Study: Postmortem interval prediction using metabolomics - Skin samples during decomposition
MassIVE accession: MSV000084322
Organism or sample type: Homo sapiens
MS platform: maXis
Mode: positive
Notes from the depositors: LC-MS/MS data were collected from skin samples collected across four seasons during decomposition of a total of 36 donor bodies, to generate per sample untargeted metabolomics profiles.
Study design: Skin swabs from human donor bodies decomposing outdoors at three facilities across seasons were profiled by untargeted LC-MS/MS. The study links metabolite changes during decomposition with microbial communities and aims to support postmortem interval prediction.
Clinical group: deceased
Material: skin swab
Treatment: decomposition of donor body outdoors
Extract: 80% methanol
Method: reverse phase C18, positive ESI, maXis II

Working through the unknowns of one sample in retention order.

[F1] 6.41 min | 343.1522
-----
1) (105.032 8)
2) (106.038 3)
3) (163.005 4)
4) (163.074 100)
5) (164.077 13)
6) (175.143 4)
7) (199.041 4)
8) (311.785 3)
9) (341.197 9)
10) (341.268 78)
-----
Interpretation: Tentative composition C20H23O5+. Much of the strong signal is not assigned to this ion.

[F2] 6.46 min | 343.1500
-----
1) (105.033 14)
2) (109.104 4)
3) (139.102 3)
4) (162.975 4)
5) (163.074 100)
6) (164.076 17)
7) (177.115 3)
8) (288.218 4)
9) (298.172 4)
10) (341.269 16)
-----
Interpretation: Tentatively Di(propylene glycol) dibenzoate, CC(COCC(C)OC(=O)c1ccccc1)OC(=O)c1ccccc1 (C20H22O5, [M+H]+). This scan alone may not settle the call.
Peaks:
- m/z 105.033 C7H5O+
- m/z 163.074 C10H11O2+
Ranked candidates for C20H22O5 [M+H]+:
- Di(propylene glycol) dibenzoate, CC(COCC(C)OC(=O)c1ccccc1)OC(=O)c1ccccc1, p=0.57
- 2-(2-benzoyloxypropoxy)propyl benzoate, CC(COC(=O)c1ccccc1)OCC(C)OC(=O)c1ccccc1, p=0.07
- 3-(3-benzoyloxypropoxy)propyl benzoate, O=C(OCCCOCCCOC(=O)c1ccccc1)c1ccccc1, p=0.06
- not listed, p=0.30

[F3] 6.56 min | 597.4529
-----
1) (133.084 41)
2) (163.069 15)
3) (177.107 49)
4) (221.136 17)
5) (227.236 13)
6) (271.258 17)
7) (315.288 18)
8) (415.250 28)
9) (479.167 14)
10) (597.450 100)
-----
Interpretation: No confident formula. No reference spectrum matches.

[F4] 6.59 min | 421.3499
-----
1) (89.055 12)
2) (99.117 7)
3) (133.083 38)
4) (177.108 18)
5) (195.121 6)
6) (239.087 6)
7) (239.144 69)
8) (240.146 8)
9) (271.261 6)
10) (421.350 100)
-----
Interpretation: The ion is C23H49O6+. This scan alone may not settle the call. Much of the strong signal is not assigned to this ion.

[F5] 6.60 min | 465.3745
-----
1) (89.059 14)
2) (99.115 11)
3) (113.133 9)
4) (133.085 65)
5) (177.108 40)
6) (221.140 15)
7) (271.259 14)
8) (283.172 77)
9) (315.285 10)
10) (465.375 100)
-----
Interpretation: Tentative composition C25H53O7+. This scan alone may not settle the call.

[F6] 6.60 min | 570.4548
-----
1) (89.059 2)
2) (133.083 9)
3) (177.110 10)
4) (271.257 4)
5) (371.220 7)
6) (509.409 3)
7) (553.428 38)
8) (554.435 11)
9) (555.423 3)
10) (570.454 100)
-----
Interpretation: Tentative composition C29H64NO9+. This ion alone may not settle the call.

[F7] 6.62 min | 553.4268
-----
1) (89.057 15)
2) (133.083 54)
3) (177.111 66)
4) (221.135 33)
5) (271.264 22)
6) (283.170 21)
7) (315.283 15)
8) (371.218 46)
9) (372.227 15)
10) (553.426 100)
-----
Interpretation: Tentative composition C29H61O9+. This scan alone may not settle the call.

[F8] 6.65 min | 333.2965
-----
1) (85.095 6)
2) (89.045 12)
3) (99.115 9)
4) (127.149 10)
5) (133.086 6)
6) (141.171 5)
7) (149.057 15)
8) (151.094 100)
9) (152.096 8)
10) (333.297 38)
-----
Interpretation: Tentative composition C19H41O4+. Much of the strong signal is not assigned to this ion.

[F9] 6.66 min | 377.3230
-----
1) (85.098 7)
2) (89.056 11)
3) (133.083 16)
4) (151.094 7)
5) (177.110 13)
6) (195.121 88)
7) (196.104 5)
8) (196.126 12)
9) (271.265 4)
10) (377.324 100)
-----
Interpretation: C21H45O5+; most likely C21H44O5 as [M+H]+. No structure assigned. This scan alone may not settle the call.
Peaks:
- m/z 195.121 C8H19O5+
- m/z 271.265 C17H35O2+
- m/z 377.324 C21H45O5+ precursor
Ranked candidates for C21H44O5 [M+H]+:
- 2-[2-[2-(2-tridecoxyethoxy)ethoxy]ethoxy]ethanol, CCCCCCCCCCCCCOCCOCCOCCOCCO, p=0.30
- 2-[2-[2-(2-tridecan-6-yloxyethoxy)ethoxy]ethoxy]ethanol, CCCCCCCC(CCCCC)OCCOCCOCCOCCO, p=0.07
- 2-[2-[2-(2-tridecan-7-yloxyethoxy)ethoxy]ethoxy]ethanol, CCCCCCC(CCCCCC)OCCOCCOCCOCCO, p=0.06
- 2-[2-[2-(2-tridecan-5-yloxyethoxy)ethoxy]ethoxy]ethanol, CCCCCCCCC(CCCC)OCCOCCOCCOCCO, p=0.04
- 1-[2-[2-[2-(2-hexoxyethoxy)ethoxy]ethoxy]ethoxy]heptane, CCCCCCCOCCOCCOCCOCCOCCCCCC, p=0.04
- not listed, p=0.49

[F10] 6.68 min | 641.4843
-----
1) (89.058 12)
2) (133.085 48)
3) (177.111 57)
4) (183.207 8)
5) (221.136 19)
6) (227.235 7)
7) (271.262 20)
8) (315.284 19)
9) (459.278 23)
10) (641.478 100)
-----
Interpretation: C33H69O11+; most likely C33H68O11 as [M+H]+. No structure assigned. Likely class: Organooxygen compounds.
Peaks:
- m/z 89.058 C4H9O2+
- m/z 133.085 C6H13O3+
- m/z 177.111 C8H17O4+
- m/z 221.136 C10H21O5+
- m/z 227.235 C15H31O+
- m/z 271.262 C17H35O2+
- m/z 459.278 C20H43O11+
- m/z 641.478 C33H69O11+ precursor
Ranked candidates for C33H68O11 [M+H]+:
- C13-Alcohol-10-ethoxylate, CCCCCCCCCCCCCOCCOCCOCCOCCOCCOCCOCCOCCOCCOCCO, p=0.17
- CC(C)CCCCCCCCCCOCCOCCOCCOCCOCCOCCOCCOCCOCCOCCO, p=0.05
- not listed, p=0.78

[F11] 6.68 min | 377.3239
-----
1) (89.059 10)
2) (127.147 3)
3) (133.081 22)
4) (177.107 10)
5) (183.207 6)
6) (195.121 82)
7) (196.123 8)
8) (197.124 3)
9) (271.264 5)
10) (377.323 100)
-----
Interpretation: C21H45O5+; most likely C21H44O5 as [M+H]+. No structure assigned. This scan alone may not settle the call.
Peaks:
- m/z 127.147 C9H19+
- m/z 195.121 C8H19O5+
- m/z 271.264 C17H35O2+
- m/z 377.323 C21H45O5+ precursor
Ranked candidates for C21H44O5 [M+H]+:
- 2-[2-[2-(2-tridecoxyethoxy)ethoxy]ethoxy]ethanol, CCCCCCCCCCCCCOCCOCCOCCOCCO, p=0.31
- 2-[2-[2-(2-tridecan-6-yloxyethoxy)ethoxy]ethoxy]ethanol, CCCCCCCC(CCCCC)OCCOCCOCCOCCO, p=0.04
- 2-[2-[2-(2-tridecan-7-yloxyethoxy)ethoxy]ethoxy]ethanol, CCCCCCC(CCCCCC)OCCOCCOCCOCCO, p=0.03
- 2-[2-[2-(2-tridecan-5-yloxyethoxy)ethoxy]ethoxy]ethanol, CCCCCCCCC(CCCC)OCCOCCOCCOCCO, p=0.03
- not listed, p=0.59

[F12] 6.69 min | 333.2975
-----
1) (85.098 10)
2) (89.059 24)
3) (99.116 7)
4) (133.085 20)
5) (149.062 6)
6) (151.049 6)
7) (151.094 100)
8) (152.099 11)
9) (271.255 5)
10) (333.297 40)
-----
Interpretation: The ion is C19H41O4+. This scan alone may not settle the call. Much of the strong signal is not assigned to this ion.

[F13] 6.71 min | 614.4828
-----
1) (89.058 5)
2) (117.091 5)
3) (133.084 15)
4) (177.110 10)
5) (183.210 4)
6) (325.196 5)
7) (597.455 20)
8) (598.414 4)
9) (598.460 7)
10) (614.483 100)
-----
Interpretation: Tentative composition C31H68NO10+.

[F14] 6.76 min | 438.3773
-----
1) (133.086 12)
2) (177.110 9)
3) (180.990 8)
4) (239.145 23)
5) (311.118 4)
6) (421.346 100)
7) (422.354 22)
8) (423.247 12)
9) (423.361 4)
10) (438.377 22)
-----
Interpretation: Tentative composition C23H52NO6+. This scan alone may not settle the call.

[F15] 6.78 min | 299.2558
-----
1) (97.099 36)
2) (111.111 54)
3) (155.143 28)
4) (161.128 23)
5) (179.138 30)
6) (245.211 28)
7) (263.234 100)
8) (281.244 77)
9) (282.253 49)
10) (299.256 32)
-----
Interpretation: The ion is C18H35O3+. This scan alone may not settle the call. Much of the strong signal is not assigned to this ion.

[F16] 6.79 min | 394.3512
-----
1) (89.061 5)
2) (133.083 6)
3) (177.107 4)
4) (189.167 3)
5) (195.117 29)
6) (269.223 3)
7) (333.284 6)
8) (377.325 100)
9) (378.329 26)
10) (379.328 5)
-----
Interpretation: C21H48NO5+; most likely C21H44O5 as [M+NH4]+. No structure assigned. Likely class: Organooxygen compounds. This scan alone may not settle the call.
Peaks:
- m/z 377.325 C21H45O5+ loss of NH3
Ranked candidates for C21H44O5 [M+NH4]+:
- 2-[2-[2-(2-tridecoxyethoxy)ethoxy]ethoxy]ethanol, CCCCCCCCCCCCCOCCOCCOCCOCCO, p=0.21
- 2-[2-[2-[2-(11-methyldodecoxy)ethoxy]ethoxy]ethoxy]ethanol, CC(C)CCCCCCCCCCOCCOCCOCCOCCO, p=0.09
- CCCCCCCCCC(C)CCOCCOCCOCCOCCO (in silico), p=0.03
- not listed, p=0.67

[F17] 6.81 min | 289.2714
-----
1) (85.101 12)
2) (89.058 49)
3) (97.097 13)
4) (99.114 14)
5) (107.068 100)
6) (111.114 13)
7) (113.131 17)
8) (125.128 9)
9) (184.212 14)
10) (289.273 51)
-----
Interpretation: The ion is C17H37O3+. This scan alone may not settle the call. Much of the strong signal is not assigned to this ion.

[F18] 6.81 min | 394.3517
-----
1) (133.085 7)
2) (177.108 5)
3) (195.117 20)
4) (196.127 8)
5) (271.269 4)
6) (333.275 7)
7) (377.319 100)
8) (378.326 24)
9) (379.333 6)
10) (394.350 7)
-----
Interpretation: The ion is C21H48NO5+. This scan alone may not settle the call. Much of the strong signal is not assigned to this ion.

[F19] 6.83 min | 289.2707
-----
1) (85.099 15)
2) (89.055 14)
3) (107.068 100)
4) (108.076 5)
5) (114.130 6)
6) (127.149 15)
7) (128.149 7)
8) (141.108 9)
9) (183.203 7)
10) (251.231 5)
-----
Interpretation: The ion is C17H37O3+. This scan alone may not settle the call. Much of the strong signal is not assigned to this ion.

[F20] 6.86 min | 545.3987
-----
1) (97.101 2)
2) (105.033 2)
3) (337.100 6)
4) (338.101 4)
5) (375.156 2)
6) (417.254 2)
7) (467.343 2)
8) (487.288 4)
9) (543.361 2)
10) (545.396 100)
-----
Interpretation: Low-mass fragments fit 97.101 C7H13+. No confident formula. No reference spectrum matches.

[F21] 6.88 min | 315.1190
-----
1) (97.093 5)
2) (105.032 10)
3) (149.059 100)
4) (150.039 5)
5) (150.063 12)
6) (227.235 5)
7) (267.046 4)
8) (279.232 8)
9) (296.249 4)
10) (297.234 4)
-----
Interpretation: Tentatively Diethylene glycol dibenzoate, O=C(OCCOCCOC(=O)c1ccccc1)c1ccccc1 (C18H18O5, [M+H]+). This scan alone may not settle the call.
Peaks:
- m/z 105.032 C7H5O+
- m/z 149.059 C9H9O2+
Ranked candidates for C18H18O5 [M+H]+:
- Diethylene glycol dibenzoate, O=C(OCCOCCOC(=O)c1ccccc1)c1ccccc1, p=0.62
- not listed, p=0.38

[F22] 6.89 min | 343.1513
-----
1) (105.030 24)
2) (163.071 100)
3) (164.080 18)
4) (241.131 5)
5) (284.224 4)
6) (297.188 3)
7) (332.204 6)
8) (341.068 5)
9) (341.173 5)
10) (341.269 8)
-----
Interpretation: Tentative composition C20H23O5+. This scan alone may not settle the call. Much of the strong signal is not assigned to this ion.

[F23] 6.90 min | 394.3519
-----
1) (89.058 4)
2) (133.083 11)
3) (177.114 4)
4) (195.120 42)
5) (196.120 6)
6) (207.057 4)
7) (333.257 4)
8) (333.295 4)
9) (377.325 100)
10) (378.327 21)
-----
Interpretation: Tentative composition C21H48NO5+. Likely class: Organooxygen compounds. This scan alone may not settle the call.
Peaks:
- m/z 377.325 C21H45O5+ loss of NH3

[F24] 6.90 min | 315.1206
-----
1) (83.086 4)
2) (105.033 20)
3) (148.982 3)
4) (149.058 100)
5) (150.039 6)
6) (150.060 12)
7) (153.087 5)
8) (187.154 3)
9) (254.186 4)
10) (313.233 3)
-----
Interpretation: The ion is C18H19O5+. This scan alone may not settle the call. Much of the strong signal is not assigned to this ion.

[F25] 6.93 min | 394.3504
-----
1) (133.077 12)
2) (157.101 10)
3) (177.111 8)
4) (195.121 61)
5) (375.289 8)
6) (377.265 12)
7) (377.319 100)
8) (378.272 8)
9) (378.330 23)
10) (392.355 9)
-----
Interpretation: The ion is C21H48NO5+. This scan alone may not settle the call.

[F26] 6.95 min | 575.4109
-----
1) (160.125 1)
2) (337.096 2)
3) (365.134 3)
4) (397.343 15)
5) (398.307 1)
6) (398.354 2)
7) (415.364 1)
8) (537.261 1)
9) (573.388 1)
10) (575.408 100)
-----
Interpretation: Tentative composition C29H60NaO9+. This ion alone may not settle the call.

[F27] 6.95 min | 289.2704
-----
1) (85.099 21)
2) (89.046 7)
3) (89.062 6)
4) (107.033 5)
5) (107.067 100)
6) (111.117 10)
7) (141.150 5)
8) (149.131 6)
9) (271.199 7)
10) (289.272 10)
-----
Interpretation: The ion is C17H37O3+. This scan alone may not settle the call. Much of the strong signal is not assigned to this ion.

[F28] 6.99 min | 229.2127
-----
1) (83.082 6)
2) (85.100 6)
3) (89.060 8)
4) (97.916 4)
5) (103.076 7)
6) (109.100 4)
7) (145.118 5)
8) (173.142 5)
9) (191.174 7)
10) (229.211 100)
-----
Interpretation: Low-mass fragments fit 85.100 C6H13+. No confident formula. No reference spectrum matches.

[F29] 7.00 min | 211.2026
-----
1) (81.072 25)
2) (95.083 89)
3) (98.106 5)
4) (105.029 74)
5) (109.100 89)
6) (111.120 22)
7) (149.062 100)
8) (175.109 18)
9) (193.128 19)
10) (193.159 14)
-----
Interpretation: Tentative composition C14H27O+. This scan alone may not settle the call. Much of the strong signal is not assigned to this ion.

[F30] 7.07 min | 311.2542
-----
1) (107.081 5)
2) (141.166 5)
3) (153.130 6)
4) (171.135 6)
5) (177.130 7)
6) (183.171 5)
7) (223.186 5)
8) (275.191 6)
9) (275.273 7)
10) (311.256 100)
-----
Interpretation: Tentative composition C19H35O3+. This scan alone may not settle the call.

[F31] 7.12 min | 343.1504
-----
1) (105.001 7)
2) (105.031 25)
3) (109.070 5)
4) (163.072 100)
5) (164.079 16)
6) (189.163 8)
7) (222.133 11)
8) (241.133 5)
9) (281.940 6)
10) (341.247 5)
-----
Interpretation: The ion is C20H23O5+. This scan alone may not settle the call. Much of the strong signal is not assigned to this ion.

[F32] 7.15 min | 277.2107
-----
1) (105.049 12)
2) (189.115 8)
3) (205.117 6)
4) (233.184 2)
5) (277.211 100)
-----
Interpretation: Tentative composition C16H30NaO2+. This ion alone may not settle the call.

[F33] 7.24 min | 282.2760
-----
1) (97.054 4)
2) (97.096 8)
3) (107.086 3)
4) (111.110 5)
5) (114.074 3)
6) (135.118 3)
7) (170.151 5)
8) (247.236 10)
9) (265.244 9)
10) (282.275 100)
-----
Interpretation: No confident formula. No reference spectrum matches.

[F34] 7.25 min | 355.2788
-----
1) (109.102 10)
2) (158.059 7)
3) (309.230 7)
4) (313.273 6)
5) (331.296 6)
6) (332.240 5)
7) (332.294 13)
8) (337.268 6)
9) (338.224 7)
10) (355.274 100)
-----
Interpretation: Neutral losses: H2O to 337.268. Low-mass fragments fit 109.102 C8H13+. No confident formula. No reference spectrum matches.
